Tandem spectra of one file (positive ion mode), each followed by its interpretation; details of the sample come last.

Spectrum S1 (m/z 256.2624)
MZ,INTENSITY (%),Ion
55.0538,3,C4H7+
56.9642,4,
57.0694,20,C4H9+
69.0692,4,C5H9+
71.0848,8,C5H11+
74.0592,7,C3H8NO+
83.0849,3,C6H11+
84.9588,11,
88.0749,19,C4H10NO+
95.0849,2,C7H11+
102.0903,13,C5H12NO+
108.0434,3,
116.1060,3,C6H14NO+
182.0946,4,
214.1258,2,
225.0423,3,
229.0000,4,
230.8085,2,
240.0844,3,
256.2622,100,precursor
Annotation: [M+H]+ of C16H33NO; probably Palmitamide, CCCCCCCCCCCCCCCC(N)=O or a near isomer. Class: Fatty Acyls. Confidence 0.76. RT = 336 s.
Candidates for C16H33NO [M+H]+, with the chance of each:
Palmitamide, CCCCCCCCCCCCCCCC(N)=O: 44%
none of these: 56%

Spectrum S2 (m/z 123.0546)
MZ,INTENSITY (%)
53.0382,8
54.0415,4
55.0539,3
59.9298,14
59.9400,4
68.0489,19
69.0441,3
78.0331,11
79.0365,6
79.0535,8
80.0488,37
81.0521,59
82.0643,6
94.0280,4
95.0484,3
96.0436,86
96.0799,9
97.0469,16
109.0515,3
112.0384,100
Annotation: Ion C6H7N2O+, likely [M+H]+ of C6H6N2O; structure open. Much of the strong signal is not assigned to this ion. RT = 336 s

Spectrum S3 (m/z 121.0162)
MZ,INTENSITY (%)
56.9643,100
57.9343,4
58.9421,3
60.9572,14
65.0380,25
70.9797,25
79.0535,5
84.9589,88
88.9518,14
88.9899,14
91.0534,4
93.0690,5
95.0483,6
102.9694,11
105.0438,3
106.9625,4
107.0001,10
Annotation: Likely calcium adduct ion: CaC2H9O3+. Confidence 0.84. RT = 336 s

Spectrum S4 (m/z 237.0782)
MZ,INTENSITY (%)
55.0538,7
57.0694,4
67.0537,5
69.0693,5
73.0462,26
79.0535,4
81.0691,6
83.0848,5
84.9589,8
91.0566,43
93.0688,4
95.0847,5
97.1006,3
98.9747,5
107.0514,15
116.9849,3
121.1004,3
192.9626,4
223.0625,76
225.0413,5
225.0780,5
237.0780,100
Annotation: Likely siloxane background ion. Confidence 0.95. RT = 337 s

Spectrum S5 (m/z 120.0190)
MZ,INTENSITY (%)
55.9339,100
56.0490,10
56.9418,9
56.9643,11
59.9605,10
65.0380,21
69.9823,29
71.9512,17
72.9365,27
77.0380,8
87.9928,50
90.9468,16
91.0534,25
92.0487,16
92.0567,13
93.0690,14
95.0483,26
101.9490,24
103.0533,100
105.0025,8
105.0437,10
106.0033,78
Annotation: Tentative composition C5H2N3O+. Another ion of the same compound would help confirm this. Much of the strong signal is not assigned to this ion. RT = 337 s

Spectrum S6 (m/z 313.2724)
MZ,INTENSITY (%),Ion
55.0538,13,C4H7+
56.9645,5,
57.0330,41,C3H5O+
57.0694,100,C4H9+
67.0536,15,C5H7+
69.0692,17,C5H9+
71.0849,56,C5H11+
81.0692,21,C6H9+
83.0848,19,C6H11+
84.9589,22,
85.1004,31,C6H13+
89.0589,5,
95.0847,33,C7H11+
97.1003,10,C7H13+
109.1002,13,C8H13+
123.1159,7,C9H15+
266.9971,8,
281.0499,6,
283.0292,16,
299.0604,62,
300.0607,8,
313.2722,48,precursor
Annotation: Tentatively the lipid MG 16:0 (C19H38O4, [M+H-H2O]+). Confidence 0.63. RT = 338 s

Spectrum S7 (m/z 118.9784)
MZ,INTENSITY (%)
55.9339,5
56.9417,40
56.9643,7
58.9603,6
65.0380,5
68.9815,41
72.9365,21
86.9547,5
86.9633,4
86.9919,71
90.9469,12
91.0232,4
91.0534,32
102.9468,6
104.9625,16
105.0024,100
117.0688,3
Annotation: Likely iron adduct ion: FeC2H7O2+. Confidence 0.97. RT = 338 s

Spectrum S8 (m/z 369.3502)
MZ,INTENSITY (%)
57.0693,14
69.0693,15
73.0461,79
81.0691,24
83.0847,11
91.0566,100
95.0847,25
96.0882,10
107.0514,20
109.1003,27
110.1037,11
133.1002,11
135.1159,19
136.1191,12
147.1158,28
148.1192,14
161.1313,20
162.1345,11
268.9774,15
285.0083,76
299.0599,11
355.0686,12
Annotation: The ion is C27H45+. This scan alone may not settle the call. Much of the strong signal is not assigned to this ion. RT = 338 s

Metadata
Acquired on: Orbitrap Fusion Lumos
Run type: blank
Method: C18 HSS T3, positive mode
Dataset: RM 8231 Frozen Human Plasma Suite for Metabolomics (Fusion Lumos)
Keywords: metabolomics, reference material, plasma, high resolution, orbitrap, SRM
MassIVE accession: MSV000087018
